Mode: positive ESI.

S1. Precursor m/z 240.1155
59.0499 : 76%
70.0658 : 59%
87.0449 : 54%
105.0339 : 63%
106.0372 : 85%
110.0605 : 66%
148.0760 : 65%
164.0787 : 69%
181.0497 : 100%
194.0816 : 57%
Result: Reads as metal adduct ion. This scan alone may not settle the call. It comes off at 0.4 min.

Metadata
Source given for the study: chemicals
MS platform: Q Exactive Plus
Study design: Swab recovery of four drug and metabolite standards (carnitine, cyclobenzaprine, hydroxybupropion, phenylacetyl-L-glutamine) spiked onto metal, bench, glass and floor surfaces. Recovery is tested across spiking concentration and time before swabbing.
Time: 45 min
Material: carnitine
Setting: Metal surface
Dose: 10 uM
Data set: Swabbing Project Massive Documents data
